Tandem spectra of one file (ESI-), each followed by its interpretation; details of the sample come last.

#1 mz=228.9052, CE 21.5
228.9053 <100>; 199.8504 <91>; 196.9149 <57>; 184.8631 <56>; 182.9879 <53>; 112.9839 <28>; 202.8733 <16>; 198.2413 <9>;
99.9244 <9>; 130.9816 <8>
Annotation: Likely inorganic or metal-containing ion. The spectrum may be mixed. It comes off at 0.3 min.

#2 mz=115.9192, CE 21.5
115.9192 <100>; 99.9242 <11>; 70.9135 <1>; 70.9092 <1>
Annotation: Likely inorganic or metal-containing ion. A better scan would help confirm this. It comes off at 0.4 min.

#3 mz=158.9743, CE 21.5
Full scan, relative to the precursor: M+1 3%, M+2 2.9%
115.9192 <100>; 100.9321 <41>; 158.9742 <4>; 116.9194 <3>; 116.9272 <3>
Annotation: Likely inorganic or metal-containing ion. It comes off at 0.4 min.

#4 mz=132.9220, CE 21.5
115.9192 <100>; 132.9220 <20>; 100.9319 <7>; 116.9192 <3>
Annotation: Likely inorganic or metal-containing ion. A better scan would help confirm this. It comes off at 0.4 min.

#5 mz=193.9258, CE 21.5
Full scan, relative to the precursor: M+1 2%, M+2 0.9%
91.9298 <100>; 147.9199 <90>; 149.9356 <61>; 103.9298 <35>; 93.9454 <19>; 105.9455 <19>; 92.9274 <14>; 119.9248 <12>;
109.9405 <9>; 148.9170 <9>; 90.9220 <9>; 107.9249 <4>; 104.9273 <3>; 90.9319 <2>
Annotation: Likely inorganic or metal-containing ion. It comes off at 0.4 min.

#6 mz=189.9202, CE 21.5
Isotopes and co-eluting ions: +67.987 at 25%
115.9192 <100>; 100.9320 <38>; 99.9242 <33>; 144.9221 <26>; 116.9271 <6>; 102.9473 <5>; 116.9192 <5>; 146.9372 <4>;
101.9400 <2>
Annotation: Likely inorganic or metal-containing ion. It comes off at 0.4 min.

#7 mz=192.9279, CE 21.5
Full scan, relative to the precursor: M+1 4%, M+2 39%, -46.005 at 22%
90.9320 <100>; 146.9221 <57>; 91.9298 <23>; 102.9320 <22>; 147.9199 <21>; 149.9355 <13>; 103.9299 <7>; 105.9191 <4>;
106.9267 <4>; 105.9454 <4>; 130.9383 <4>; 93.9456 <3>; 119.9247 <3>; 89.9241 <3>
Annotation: Likely inorganic or metal-containing ion. It comes off at 0.4 min.

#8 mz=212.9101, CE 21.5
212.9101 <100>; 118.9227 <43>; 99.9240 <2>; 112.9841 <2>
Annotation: Likely inorganic or metal-containing ion. It comes off at 0.4 min.

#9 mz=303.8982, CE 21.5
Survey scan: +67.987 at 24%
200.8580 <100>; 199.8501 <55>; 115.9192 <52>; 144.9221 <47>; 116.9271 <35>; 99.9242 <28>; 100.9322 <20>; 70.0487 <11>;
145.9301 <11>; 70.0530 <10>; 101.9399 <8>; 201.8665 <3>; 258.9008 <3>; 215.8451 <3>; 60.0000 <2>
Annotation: Likely inorganic or metal-containing ion. It comes off at 0.4 min.

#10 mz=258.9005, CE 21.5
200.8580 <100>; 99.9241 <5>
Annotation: Likely inorganic or metal-containing ion. A better scan would help confirm this. It comes off at 0.4 min.

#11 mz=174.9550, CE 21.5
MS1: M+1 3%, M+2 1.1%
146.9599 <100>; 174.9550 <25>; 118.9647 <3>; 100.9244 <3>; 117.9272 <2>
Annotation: Probably not a sample metabolite as such: calcium adduct ion, CaC3H3O6-. It comes off at 0.4 min.

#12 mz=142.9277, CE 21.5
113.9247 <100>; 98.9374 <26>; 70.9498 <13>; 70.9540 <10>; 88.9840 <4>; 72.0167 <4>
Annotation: Likely inorganic or metal-containing ion. It comes off at 0.4 min.

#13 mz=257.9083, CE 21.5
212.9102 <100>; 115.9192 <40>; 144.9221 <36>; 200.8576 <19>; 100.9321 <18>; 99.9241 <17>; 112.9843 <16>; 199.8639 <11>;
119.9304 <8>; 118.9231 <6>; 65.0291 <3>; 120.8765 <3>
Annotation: Likely inorganic or metal-containing ion. It comes off at 0.4 min.

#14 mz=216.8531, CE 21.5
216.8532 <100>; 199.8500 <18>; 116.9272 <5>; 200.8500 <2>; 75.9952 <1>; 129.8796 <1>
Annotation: Likely inorganic or metal-containing ion. It comes off at 0.4 min.

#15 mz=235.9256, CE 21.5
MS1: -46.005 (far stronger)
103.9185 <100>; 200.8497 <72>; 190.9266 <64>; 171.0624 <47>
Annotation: Likely inorganic or metal-containing ion. It comes off at 0.4 min.

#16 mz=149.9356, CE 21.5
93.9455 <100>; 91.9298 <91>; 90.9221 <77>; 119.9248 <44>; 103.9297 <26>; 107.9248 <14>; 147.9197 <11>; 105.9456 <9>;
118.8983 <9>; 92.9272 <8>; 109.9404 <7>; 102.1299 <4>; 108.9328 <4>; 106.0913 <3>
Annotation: Likely inorganic or metal-containing ion. It comes off at 0.4 min.

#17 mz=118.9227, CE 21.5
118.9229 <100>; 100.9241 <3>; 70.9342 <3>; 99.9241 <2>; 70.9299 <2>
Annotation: Likely inorganic or metal-containing ion. It comes off at 0.4 min.

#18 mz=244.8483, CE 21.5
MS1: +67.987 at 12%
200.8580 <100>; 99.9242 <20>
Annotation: Likely inorganic or metal-containing ion. It comes off at 0.4 min.

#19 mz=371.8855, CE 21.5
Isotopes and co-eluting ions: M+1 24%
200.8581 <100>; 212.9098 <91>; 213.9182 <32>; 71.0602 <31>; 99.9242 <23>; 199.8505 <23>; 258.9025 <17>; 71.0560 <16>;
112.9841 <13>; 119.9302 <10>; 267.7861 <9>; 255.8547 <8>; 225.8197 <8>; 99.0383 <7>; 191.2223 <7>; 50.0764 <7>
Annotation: Likely inorganic or metal-containing ion. It comes off at 0.4 min.

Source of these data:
Organism or sample type: Solanum lycopersicum
MS platform: Thermo Q Exactive Plus Orbitrap
Study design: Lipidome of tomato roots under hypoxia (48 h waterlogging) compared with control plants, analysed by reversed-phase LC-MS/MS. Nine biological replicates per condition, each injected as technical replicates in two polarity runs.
Run details: method: C30 reversed phase, negative mode; extract: isopropanol/chloroform/methanol lipid extraction; material: roots; strain: Moneymaker; treatment: control (no waterlogging)
Dataset: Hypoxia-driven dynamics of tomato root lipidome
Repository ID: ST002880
